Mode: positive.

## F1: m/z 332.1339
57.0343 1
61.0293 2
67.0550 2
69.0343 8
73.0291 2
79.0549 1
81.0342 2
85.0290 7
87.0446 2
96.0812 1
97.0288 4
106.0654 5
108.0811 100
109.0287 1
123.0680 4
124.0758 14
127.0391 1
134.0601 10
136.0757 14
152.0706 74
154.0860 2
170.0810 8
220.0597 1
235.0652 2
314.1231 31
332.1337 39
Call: [M+H]+ of C14H21NO8; a weak lead is Pyridoxine + O-Hex, Cc1ncc(COC2OC(CO)C(O)C(O)C2O)c(CO)c1O or something close to it. (p = 0.68).
Chance of each structure for C14H21NO8 [M+H]+: Pyridoxine + O-Hex, Cc1ncc(COC2OC(CO)C(O)C(O)C2O)c(CO)c1O (24%); Cc1ncc(COCC2OC(O)C(O)C(O)C2O)c(CO)c1O (6%); Cc1ncc(COC2(CO)OC(CO)C(O)C2O)c(CO)c1O (4%); not listed (66%)
Annotated peaks: 332.1337 precursor; 314.1231 C14H20NO7+ (loss of H2O); 170.0810 C8H12NO3+; 152.0706 C8H10NO2+; 136.0757 C8H10NO+; 134.0601 C8H8NO+; 124.0758 C7H10NO+; 108.0811 C7H10N+; 106.0654 C7H8N+; 85.0290 C4H5O2+; 69.0343 C4H5O+

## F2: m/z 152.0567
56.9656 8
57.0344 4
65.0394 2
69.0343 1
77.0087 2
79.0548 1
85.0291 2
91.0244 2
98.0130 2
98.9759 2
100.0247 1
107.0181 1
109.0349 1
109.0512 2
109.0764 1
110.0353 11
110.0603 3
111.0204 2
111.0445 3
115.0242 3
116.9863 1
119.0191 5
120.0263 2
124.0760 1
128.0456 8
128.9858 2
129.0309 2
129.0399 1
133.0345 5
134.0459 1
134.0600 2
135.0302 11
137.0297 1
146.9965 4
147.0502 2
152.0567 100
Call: Composition C5H6N5O+; not identified further.

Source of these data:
MS platform: Q Exactive Orbitrap
